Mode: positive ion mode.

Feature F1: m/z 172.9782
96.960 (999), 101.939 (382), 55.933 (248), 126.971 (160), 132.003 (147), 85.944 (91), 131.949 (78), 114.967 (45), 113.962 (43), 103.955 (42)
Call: Likely inorganic or metal-containing ion. Confidence 0.80. It comes off at 0.7 min.

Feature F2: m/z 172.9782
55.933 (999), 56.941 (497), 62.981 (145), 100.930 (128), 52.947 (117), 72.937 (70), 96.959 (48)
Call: Likely inorganic or metal-containing ion. Confidence 0.80. It comes off at 0.7 min.

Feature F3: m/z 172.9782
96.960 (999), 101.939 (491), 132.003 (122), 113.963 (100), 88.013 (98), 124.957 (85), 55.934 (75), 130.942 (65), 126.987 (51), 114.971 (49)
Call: Likely inorganic or metal-containing ion. Confidence 0.80. It comes off at 0.7 min.

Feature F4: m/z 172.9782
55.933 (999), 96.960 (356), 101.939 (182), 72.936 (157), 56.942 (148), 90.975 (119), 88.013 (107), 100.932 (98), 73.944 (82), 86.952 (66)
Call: Likely inorganic or metal-containing ion. Confidence 0.80. It comes off at 0.7 min.

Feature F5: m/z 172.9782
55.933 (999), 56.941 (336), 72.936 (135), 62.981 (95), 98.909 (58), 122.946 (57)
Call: Likely inorganic or metal-containing ion. Confidence 0.80. It comes off at 0.7 min.

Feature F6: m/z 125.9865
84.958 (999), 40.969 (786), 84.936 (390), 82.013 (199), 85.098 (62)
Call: Likely inorganic or metal-containing ion. This scan alone may not settle the call. Confidence 0.77. It comes off at 0.7 min.

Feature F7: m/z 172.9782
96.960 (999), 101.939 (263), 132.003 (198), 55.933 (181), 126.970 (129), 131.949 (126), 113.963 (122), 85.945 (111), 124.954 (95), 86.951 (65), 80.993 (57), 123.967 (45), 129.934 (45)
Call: Likely inorganic or metal-containing ion. Confidence 0.80. It comes off at 0.7 min.

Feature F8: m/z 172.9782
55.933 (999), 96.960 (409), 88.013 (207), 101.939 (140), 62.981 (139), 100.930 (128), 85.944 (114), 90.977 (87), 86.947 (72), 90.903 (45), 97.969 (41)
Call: Likely inorganic or metal-containing ion. Confidence 0.80. It comes off at 0.7 min.

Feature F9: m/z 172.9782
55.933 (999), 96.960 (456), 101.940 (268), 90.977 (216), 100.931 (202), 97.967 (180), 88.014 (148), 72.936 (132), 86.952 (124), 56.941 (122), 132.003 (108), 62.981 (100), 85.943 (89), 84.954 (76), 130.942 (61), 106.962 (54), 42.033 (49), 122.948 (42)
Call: Likely inorganic or metal-containing ion. Confidence 0.80. It comes off at 0.8 min.

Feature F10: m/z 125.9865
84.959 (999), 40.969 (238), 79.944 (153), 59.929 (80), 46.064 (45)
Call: Likely inorganic or metal-containing ion. This scan alone may not settle the call. Confidence 0.78. It comes off at 0.8 min.

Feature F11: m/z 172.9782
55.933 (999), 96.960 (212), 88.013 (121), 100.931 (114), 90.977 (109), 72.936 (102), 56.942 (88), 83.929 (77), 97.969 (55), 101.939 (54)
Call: Likely inorganic or metal-containing ion. Confidence 0.80. It comes off at 0.8 min.

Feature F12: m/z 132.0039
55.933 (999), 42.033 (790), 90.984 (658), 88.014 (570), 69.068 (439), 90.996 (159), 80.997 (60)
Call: Likely inorganic or metal-containing ion. This scan alone may not settle the call. Confidence 0.73. It comes off at 0.8 min.

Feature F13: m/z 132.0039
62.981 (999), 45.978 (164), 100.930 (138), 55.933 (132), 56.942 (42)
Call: Likely inorganic or metal-containing ion. Confidence 0.80. It comes off at 0.8 min.

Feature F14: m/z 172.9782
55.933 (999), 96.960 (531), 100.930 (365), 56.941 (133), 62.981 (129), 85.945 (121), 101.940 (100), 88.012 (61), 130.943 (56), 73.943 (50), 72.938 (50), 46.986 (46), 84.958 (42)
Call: Likely inorganic or metal-containing ion. Confidence 0.80. It comes off at 0.8 min.

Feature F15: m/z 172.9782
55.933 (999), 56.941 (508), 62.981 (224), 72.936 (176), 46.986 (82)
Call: Likely inorganic or metal-containing ion. Confidence 0.80. It comes off at 0.8 min.

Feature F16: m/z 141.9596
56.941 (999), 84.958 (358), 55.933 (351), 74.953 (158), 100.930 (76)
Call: Likely inorganic or metal-containing ion. Confidence 0.80. It comes off at 0.9 min.

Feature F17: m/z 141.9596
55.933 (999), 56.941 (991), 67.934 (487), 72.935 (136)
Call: Likely inorganic or metal-containing ion. Confidence 0.80. It comes off at 0.9 min.

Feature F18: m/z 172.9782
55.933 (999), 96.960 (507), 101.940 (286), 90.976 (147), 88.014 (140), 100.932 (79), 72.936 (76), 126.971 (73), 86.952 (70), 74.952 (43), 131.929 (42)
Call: Likely inorganic or metal-containing ion. Confidence 0.80. It comes off at 0.9 min.

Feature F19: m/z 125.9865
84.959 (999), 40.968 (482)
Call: Likely inorganic or metal-containing ion. Confidence 0.65. It comes off at 0.9 min.

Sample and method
Organism or sample type: Aspergillus parvulus
MS platform: 6545 Q-TOF LC/MS
Study design: Screening of filamentous fungi for production of quinones (toluquinone, terreic acid, anthraquinones) on several agar and liquid media. Extracts of colonies, agar or supernatant were analysed by UHPLC-DAD-QTOF MS to see which strains and media yield the quinones.
Strain: IBT 22039
Setting: agar plate screening
Medium: malt extract autolysate agar
Project: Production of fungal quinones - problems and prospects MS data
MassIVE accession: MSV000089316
